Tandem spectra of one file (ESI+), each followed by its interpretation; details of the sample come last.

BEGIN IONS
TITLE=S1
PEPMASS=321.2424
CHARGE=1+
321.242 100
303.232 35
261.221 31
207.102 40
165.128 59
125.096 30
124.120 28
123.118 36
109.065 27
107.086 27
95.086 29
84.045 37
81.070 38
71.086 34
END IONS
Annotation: C20H33O3+; most likely C20H32O3 as [M+H]+. No structure assigned. (p = 0.83). Elutes at 3.7 min.
Peak assignments: 321.242 C20H33O3+ precursor; 303.232 C20H31O2+ loss of H2O; 261.221 C18H29O+ loss of C2H4O2; 207.102 C12H15O3+; 165.128 C11H17O+; 125.096 C8H13O+; 123.118 C9H15+; 109.065 C7H9O+; 107.086 C8H11+; 95.086 C7H11+; 81.070 C6H9+; 71.086 C5H11+

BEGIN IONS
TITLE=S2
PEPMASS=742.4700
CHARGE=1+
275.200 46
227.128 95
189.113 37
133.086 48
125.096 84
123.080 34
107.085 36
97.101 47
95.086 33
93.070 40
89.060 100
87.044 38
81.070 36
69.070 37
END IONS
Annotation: Tentative formulas, best first: C39H68NO12+ (100% of fragment height). Low-mass fragments fit 107.085 C8H11+, 97.101 C7H13+, 95.086 C7H11+, 93.070 C7H9+, 89.060 C4H9O2+, 87.044 C4H7O2+, 81.070 C6H9+, 69.070 C5H9+. Commonly read as 89.060 (polyethylene glycol unit), though other structures fit. Elutes at 4.1 min.

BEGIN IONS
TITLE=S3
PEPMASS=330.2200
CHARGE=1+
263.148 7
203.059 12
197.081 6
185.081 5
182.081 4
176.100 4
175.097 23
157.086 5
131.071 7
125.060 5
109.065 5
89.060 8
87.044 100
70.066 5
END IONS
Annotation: Low-mass fragments fit 89.060 C4H9O2+, 87.044 C4H7O2+. Elutes at 1.7 min.

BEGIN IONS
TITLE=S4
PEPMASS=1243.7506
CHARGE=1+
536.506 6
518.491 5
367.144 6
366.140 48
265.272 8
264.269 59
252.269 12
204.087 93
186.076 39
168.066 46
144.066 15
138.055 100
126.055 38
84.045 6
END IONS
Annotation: [M+H]+ of C60H110N2O24; a weak lead is iGb4Cer t18:0/16:1, CCCCCCC=CCCCCCCCC(=O)NC(COC1OC(CO)C(OC2OC(CO)C(O)C(OC3OC(CO)C(O)C(OC4OC(CO)C(O)C(O)C4NC(C)=O)C3O)C2O)C(O)C1O)C(O)C(O)CCCCCCCCCCCCCC or something close to it. (p = 0.52). Elutes at 4.9 min.
Peak assignments: 518.491 C34H64NO2+; 366.140 C14H24NO10+; 264.269 C18H34N+; 252.269 C17H34N+; 204.087 C8H14NO5+; 186.076 C8H12NO4+; 168.066 C8H10NO3+; 144.066 C6H10NO3+; 138.055 C7H8NO2+; 126.055 C6H8NO2+; 84.045 C4H6NO+

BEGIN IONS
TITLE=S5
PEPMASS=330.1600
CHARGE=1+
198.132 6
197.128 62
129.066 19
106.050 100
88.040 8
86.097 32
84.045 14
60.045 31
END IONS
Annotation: Tentative formulas, best first: C13H24N5O3S+ (91% of fragment height). Low-mass fragments fit 129.066 C5H9N2O2+, 106.050 C3H8NO3+, 88.040 C3H6NO2+, 86.097 C5H12N+, 84.045 C4H6NO+, 60.045 C2H6NO+. Commonly read as 86.097 (leucine or isoleucine immonium), though other structures fit. Elutes at 1.2 min.

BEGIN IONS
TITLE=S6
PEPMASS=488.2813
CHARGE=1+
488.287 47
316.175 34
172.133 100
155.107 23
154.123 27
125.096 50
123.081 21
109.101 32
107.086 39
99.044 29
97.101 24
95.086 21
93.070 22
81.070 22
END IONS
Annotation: Low-mass fragments fit 155.107 C9H15O2+, 109.101 C8H13+, 107.086 C8H11+, 97.101 C7H13+, 95.086 C7H11+, 93.070 C7H9+, 81.070 C6H9+. Elutes at 2.9 min.

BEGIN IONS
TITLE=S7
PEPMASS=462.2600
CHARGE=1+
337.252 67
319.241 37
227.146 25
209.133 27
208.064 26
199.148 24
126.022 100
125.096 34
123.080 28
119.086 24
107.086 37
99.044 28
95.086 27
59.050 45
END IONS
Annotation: Low-mass fragments fit 119.086 C9H11+, 107.086 C8H11+, 95.086 C7H11+, 59.050 C3H7O+. Elutes at 2.8 min.

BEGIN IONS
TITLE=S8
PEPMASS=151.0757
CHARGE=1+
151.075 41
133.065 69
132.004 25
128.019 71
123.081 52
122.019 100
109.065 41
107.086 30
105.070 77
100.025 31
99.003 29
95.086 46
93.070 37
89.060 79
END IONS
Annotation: C9H11O2+; most likely C9H10O2 as [M+H]+. No structure assigned. (p = 0.72). Elutes at 1.3 min.
Chance of each structure for C9H10O2 [M+H]+: Phenylacetylcarbinol, CC(=O)C(O)c1ccccc1, p=10%; Hydrocinnamic acid, O=C(O)CCc1ccccc1, p=5%; other, p=85%
Peak assignments: 151.075 C9H11O2+ precursor; 133.065 C9H9O+ loss of H2O; 123.081 C8H11O+ loss of CO; 109.065 C7H9O+ loss of C2H2O; 107.086 C8H11+ loss of CO2; 105.070 C8H9+ loss of CH2O2; 95.086 C7H11+ loss of C2O2; 93.070 C7H9+ loss of C2H2O2

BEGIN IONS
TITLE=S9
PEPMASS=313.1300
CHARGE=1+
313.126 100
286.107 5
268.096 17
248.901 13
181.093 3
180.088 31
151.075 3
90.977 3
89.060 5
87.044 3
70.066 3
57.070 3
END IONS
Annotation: Low-mass fragments fit 89.060 C4H9O2+, 87.044 C4H7O2+, 70.066 C4H8N+, 57.070 C4H9+. Commonly read as 89.060 (polyethylene glycol unit), though other structures fit. Elutes at 0.7 min.

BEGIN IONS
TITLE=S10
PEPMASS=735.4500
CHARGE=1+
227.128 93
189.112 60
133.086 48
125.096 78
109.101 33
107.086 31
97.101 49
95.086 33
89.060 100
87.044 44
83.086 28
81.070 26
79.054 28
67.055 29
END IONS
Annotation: Tentative formulas, best first: C37H67O14+ (100% of fragment height). Low-mass fragments fit 109.101 C8H13+, 107.086 C8H11+, 97.101 C7H13+, 95.086 C7H11+, 89.060 C4H9O2+, 87.044 C4H7O2+, 83.086 C6H11+, 81.070 C6H9+, 79.054 C6H7+, 67.055 C5H7+. Commonly read as 89.060 (polyethylene glycol unit), though other structures fit. Elutes at 4.1 min.

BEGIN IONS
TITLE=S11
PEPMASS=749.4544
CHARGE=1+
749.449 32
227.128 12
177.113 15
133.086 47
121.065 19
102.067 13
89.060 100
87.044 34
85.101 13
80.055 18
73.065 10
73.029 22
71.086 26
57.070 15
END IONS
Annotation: Low-mass fragments fit 89.060 C4H9O2+, 87.044 C4H7O2+, 85.101 C6H13+, 73.065 C4H9O+, 73.029 C3H5O2+, 71.086 C5H11+, 57.070 C4H9+. Commonly read as 89.060 (polyethylene glycol unit), though other structures fit. Elutes at 4.3 min.

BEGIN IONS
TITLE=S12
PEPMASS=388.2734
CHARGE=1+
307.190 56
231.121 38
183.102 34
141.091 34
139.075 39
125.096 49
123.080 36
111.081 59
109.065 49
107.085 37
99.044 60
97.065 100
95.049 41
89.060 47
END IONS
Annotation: Low-mass fragments fit 107.085 C8H11+, 89.060 C4H9O2+. Commonly read as 89.060 (polyethylene glycol unit), though other structures fit. Elutes at 2.4 min.

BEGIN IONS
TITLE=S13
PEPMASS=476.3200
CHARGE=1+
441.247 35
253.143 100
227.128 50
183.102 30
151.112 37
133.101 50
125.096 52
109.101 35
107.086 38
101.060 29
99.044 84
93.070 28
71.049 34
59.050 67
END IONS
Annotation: C24H46NO8+; most likely C24H42O8 as [M+NH4]+. No structure assigned. (p = 0.89). Elutes at 3.4 min.
Peak assignments: 253.143 C14H21O4+; 227.128 C12H19O4+; 183.102 C10H15O3+; 151.112 C10H15O+; 133.101 C10H13+; 125.096 C8H13O+; 109.101 C8H13+; 107.086 C8H11+; 101.060 C5H9O2+; 99.044 C5H7O2+; 93.070 C7H9+; 71.049 C4H7O+; 59.050 C3H7O+

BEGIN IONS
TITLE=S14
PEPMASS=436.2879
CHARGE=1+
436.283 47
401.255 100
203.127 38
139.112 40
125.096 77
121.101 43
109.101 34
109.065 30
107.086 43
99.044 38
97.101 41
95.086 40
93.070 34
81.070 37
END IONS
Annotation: Ion formula probably C21H42NO8+. Elutes at 3.2 min.
Peak assignments: 401.255 C21H37O7+ loss of H2O + NH3; 203.127 C10H19O4+; 139.112 C9H15O+; 125.096 C8H13O+; 109.101 C8H13+; 109.065 C7H9O+; 107.086 C8H11+; 99.044 C5H7O2+; 97.101 C7H13+; 95.086 C7H11+; 93.070 C7H9+; 81.070 C6H9+

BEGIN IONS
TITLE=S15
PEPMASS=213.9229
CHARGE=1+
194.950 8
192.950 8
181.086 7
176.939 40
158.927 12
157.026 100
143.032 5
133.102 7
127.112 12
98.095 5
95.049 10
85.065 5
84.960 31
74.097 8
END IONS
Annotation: Likely inorganic or metal-containing ion. (p = 0.80). Elutes at 0.2 min.

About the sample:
Organism or sample type: Homo sapiens
Instrument: Q Exactive
Study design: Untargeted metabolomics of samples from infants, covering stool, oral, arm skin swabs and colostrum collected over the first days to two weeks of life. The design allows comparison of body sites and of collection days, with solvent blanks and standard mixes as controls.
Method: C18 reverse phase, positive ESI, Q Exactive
Extract: ethanol-water (9:1)
Material: feces
Time: day 7
Repository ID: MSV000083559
